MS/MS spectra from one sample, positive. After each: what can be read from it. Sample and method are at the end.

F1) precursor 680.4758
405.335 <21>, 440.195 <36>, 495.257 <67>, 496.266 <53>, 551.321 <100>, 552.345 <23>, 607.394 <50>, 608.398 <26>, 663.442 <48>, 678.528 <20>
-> Tentative composition C42H67NO4P+. This scan alone may not settle the call. tR 624 s.

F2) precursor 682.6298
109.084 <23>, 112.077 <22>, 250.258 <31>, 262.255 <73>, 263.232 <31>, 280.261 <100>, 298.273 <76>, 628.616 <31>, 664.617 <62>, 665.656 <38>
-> Tentative composition C42H84NO5+. tR 710 s.

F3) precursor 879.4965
173.078 <50> C6H14NaO4+, 283.015 <76>, 284.017 <10>, 286.988 <100>, 287.995 <14>, 304.999 <17>, 461.203 <11>, 575.490 <10>, 877.473 <24>, 879.501 <49> precursor
-> Tentative composition C45H77NaO13P+. tR 732 s.

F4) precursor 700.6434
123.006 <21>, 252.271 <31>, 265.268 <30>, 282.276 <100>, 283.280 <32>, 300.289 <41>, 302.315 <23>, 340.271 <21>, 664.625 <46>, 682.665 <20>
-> Tentative composition C42H86NO6+. Some main peaks are unassigned, so the spectrum may be mixed. tR 695 s.

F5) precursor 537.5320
254.246 <3>, 254.276 <3>, 281.295 <18> C18H37N2+, 282.278 <100> C18H36NO+, 283.279 <24>, 284.293 <3>, 299.312 <11>, 300.315 <3>, 310.304 <5>, 493.425 <3>
-> Tentatively N-[2-(hexadecanoylamino)ethyl]hexadecanamide, CCCCCCCCCCCCCCCC(=O)NCCNC(=O)CCCCCCCCCCCCCCC or a related isomer (C34H68N2O2, [M+H]+). Likely class: Fatty Acyls. This scan alone may not settle the call. tR 627 s.
Candidates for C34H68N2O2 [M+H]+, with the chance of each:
N-[2-(hexadecanoylamino)ethyl]hexadecanamide, CCCCCCCCCCCCCCCC(=O)NCCNC(=O)CCCCCCCCCCCCCCC, p=0.59
not listed, p=0.41

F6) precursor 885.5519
547.235 <70> C33H31N4O4+, 548.234 <20>, 575.263 <16> C35H35N4O4+, 579.256 <10> C34H35N4O5+, 606.247 <25>, 607.252 <100> C35H35N4O6+, 608.252 <33>, 609.277 <8>, 881.690 <7>, 885.553 <40> precursor
-> Ion C55H73N4O6+, likely [M+H]+ of C55H72N4O6; structure open. Likely class: Tetrapyrroles and derivatives. tR 690 s.
Candidates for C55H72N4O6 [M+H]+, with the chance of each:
C=CC1=C(C)C2=NC1=CC1=NC(=C(CC)C1=CO)C=c1[nH]c3c(c1C)C(=O)C(C(=O)OC)C=3C1=NC(=C2)C(C)C1CCC(=O)OCC=C(C)CCCC(C)CCCC(C)CCCC(C)C, p=0.30
C=CC1=C(C)C2=NC1=CC1=NC(=CC3=NC4=C(C5=NC(=C2)C(C)C5CCC(=O)OCC=C(C)CCCC(C)CCCC(C)CCCC(C)C)C(O)(C(=O)OC)C(=O)C4=C3C)C(CC)=C1C, p=0.07
C=CC1=C2C=C3N=C(C=c4[nH]c5c(c4C)C(=O)C(C(=O)OC)C=5C4=NC(=CC(=N2)C1=CO)C(C)C4CCC(=O)OCC=C(C)CCCC(C)CCCC(C)CCCC(C)C)C(CC)=C3C, p=0.04
not listed, p=0.59

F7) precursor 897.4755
107.050 <32> C7H7O+, 163.110 <23> C11H15O+, 219.173 <37> C15H23O+, 471.238 <26> C27H35O7+, 563.231 <100> C32H35O9+, 564.229 <41>, 619.298 <56>, 620.287 <35>, 675.348 <51> C40H51O9+, 676.348 <23>
-> Tentative composition C53H69O12+. tR 588 s.
Candidates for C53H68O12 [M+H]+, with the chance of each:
CC(C)(C)c1cc(CCC(=O)OCC(COC(=O)CCc2ccc(O)cc2)(COC(=O)CCc2ccc(O)cc2)COC(=O)CCc2cc(C(C)(C)C)c(O)c(C(C)(C)C)c2)ccc1O (in silico), p=0.14
not listed, p=0.86

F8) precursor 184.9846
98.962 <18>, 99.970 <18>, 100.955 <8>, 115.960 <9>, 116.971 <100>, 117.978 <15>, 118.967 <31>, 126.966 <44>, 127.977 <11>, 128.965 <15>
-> Reads as inorganic or metal-containing ion. tR 743 s.

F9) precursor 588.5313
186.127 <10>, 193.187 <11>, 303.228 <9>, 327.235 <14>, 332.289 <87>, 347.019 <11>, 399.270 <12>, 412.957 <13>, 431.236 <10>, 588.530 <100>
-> Tentative composition C36H71NNaO3+. This ion alone may not settle the call. Some main peaks are unassigned, so the spectrum may be mixed. tR 710 s.

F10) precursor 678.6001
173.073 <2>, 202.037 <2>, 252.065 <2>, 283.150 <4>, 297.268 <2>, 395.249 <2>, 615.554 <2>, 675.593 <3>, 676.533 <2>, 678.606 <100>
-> Tentative composition C40H81NNaO5+. This ion alone may not settle the call. tR 686 s.

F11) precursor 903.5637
492.245 <14> C35H30N3+, 520.244 <46>, 521.253 <16>, 606.289 <36> C38H40NO6+, 607.288 <12> C36H39N4O5+, 885.547 <31> C55H73N4O6+ (H2O lost), 886.558 <29>, 887.570 <13>, 888.552 <11>, 903.568 <100> precursor
-> Tentative composition C55H75N4O7+. tR 647 s.
Candidates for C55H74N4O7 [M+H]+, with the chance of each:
C=Cc1c(C)c2cc3nc(c4c5nc(cc6[nH]c(cc1[nH]2)c(C)c6CC)C(C)=C5C1(O)OOC41C(=O)OC)C(CCC(=O)OCC=C(C)CCCC(C)CCCC(C)CCCC(C)C)C3C, p=0.29
C=Cc1c(C)c2cc3nc(c4c5nc(cc6[nH]c(cc1[nH]2)c(C)c6CC)C(C)=C5C(=O)OC4(O)C(=O)OC)C(CCC(=O)OCC=C(C)CCCC(C)CCCC(C)CCCC(C)C)C3C, p=0.05
not listed, p=0.66

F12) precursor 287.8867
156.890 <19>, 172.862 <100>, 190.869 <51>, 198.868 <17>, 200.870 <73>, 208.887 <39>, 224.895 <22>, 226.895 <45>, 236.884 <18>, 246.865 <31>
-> Tentative composition C4H5Cl2KNO5S+. This scan alone may not settle the call. tR 753 s.

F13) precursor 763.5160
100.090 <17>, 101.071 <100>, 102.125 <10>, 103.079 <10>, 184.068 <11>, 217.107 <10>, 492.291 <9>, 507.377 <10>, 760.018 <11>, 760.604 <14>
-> Low-mass fragments fit 101.071 C4H9N2O+. No confident formula. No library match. tR 623 s.

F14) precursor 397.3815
107.086 <29> C8H11+, 109.101 <33> C8H13+, 133.105 <44>, 147.118 <82> C11H15+, 161.132 <100> C12H17+, 163.148 <32> C12H19+, 173.132 <30> C13H17+, 175.149 <37> C13H19+, 201.160 <26>, 397.380 <49> precursor
-> Tentative composition C29H49+. tR 609 s.
Candidates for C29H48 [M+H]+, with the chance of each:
C=CC1CCC2(C)C(=CCC3C2CCC2(C)C(C(C)CCCC(C)C)CCC32)C1, p=0.19
C=C(C)C(CC)CCC(C)C1CCC2C3CC=C4CCCCC4(C)C3CCC12C, p=0.07
C=CC(CCC(C)C1CCC2C3CC=C4CCCCC4(C)C3CCC12C)C(C)C, p=0.06
not listed, p=0.68

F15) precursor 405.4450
97.101 <100> C7H13+, 98.106 <12>, 111.120 <16>, 112.110 <11>, 114.093 <24>, 120.958 <10>, 125.112 <10>, 142.079 <12>, 169.015 <11>, 357.236 <9>
-> Tentative composition C29H57+. tR 597 s.

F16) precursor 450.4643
109.103 <3>, 133.974 <2>, 151.092 <3>, 189.011 <2>, 208.202 <2>, 368.387 <100> C24H50NO+ (C6H10 lost), 369.178 <3>, 369.387 <20>, 370.390 <5>, 450.466 <52> precursor
-> Ion C30H60NO+, likely [M+H]+ of C30H59NO; structure open. Likely class: Fatty Acyls. tR 636 s.

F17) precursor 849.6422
107.086 <5> C8H11+, 198.994 <5>, 250.174 <4>, 282.277 <4>, 647.638 <4> C43H83O3+, 665.598 <5>, 666.624 <5>, 810.649 <4>, 846.608 <5>, 849.644 <100> precursor
-> Tentative composition C48H90NaO10+. This ion alone may not settle the call. tR 642 s.

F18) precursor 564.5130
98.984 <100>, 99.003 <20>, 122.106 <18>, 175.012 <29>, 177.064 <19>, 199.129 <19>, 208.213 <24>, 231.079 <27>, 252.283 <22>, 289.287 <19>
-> Tentative composition C32H71NO4P+. This scan alone may not settle the call. tR 613 s.

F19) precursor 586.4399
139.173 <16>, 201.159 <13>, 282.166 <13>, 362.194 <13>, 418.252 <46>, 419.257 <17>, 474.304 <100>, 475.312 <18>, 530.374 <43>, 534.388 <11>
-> Tentative composition C36H61NO3P+. This scan alone may not settle the call. Some main peaks are unassigned, so the spectrum may be mixed. tR 589 s.

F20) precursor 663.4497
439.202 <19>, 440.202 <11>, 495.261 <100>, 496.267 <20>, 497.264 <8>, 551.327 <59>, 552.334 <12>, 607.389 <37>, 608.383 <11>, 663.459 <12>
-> Likely Tris(2,4-di-tert-butylphenyl)phosphate, CC(C)(C)c1ccc(OP(=O)(Oc2ccc(C(C)(C)C)cc2C(C)(C)C)Oc2ccc(C(C)(C)C)cc2C(C)(C)C)c(C(C)(C)C)c1 (C42H63O4P, [M+H]+). tR 621 s.

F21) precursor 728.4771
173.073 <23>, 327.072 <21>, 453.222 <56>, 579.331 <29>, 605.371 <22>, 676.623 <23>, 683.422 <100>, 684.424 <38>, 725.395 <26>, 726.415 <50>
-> Neutral losses: C2H7N to 683.422. No confident formula. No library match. tR 615 s.

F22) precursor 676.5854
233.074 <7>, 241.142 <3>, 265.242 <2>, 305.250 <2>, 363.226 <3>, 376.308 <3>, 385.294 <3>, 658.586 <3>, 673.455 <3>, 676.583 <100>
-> The ion is C40H79NNaO5+. This ion alone may not settle the call. tR 647 s.

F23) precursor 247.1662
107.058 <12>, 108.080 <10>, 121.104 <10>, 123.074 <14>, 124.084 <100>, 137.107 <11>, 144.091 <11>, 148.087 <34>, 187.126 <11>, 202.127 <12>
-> The ion is C12H19N6+. This scan alone may not settle the call. Some main peaks are unassigned, so the spectrum may be mixed. tR 735 s.

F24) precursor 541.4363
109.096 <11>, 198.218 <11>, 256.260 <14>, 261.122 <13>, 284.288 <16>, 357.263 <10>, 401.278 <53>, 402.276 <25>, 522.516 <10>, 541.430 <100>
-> Tentative composition C30H63NaO4P+. This ion alone may not settle the call. tR 614 s.

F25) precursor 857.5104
153.140 <6>, 198.972 <6> C3H3O10+, 283.017 <100>, 284.026 <7>, 286.984 <6>, 575.502 <16>, 577.510 <5>, 597.486 <4>, 597.507 <5>, 727.486 <5>
-> Ion C43H79NaO13P+, likely [M+Na]+ of C43H79O13P; structure open. Likely class: Glycerophospholipids. tR 732 s.

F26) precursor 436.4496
97.099 <3>, 114.969 <2>, 336.367 <2>, 354.372 <100> C23H48NO+ (C6H10 lost), 355.329 <2>, 355.379 <34>, 356.376 <3>, 376.376 <3>, 408.368 <2>, 436.453 <22> precursor
-> Ion C29H58NO+, likely [M+H]+ of C29H57NO; structure open. tR 614 s.

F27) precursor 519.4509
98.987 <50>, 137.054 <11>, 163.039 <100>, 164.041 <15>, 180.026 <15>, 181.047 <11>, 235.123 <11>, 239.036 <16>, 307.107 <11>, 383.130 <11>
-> Tentative composition C30H64O4P+. This scan alone may not settle the call. Some main peaks are unassigned, so the spectrum may be mixed. tR 614 s.

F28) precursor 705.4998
327.075 <39> C18H16O4P+, 327.113 <13> C19H20O3P+, 453.219 <96> C27H34O4P+, 454.222 <34>, 454.271 <9>, 579.362 <80> C36H52O4P+ (C9H18 lost), 580.360 <31>, 581.364 <9>, 619.509 <8>, 705.499 <100> precursor
-> Tentative composition C45H70O4P+. tR 728 s.
Candidates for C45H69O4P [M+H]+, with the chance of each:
tris(4-nonylphenyl) phosphate, CCCCCCCCCc1ccc(OP(=O)(Oc2ccc(CCCCCCCCC)cc2)Oc2ccc(CCCCCCCCC)cc2)cc1, p=0.06
tris(2-nonylphenyl) phosphate, CCCCCCCCCc1ccccc1OP(=O)(Oc1ccccc1CCCCCCCCC)Oc1ccccc1CCCCCCCCC, p=0.04
not listed, p=0.90

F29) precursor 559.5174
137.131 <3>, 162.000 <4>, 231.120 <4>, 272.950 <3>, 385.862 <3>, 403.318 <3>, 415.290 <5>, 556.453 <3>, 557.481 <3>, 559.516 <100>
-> Tentative composition C34H68N2NaO2+. This ion alone may not settle the call. tR 627 s.

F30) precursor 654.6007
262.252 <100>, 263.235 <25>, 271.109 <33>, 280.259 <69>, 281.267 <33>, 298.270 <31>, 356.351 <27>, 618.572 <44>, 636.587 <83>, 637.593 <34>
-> A weak lead: Cer 40:1;O4, C40H79NO5, [M+H]+. tR 649 s.

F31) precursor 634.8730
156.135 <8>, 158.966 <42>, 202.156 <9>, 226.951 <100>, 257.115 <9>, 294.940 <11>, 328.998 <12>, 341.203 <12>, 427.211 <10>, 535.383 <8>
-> Reads as inorganic or metal-containing ion. tR 736 s.

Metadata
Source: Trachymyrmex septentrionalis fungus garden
MS platform: maXis
Study design: Fungus garden extracts from Trachymyrmex septentrionalis ant colonies were profiled by LC-MS/MS to test an ion identity networking workflow. The design is observational across colonies, with methanol blanks and a standard mix.
Run details: latitude and longitude as deposited: 32.55 N, 82.12 W; material: fungus garden; method: reverse phase C18, ESI positive, maXis Q-TOF; extract: dichloromethane-methanol 2:1
Study: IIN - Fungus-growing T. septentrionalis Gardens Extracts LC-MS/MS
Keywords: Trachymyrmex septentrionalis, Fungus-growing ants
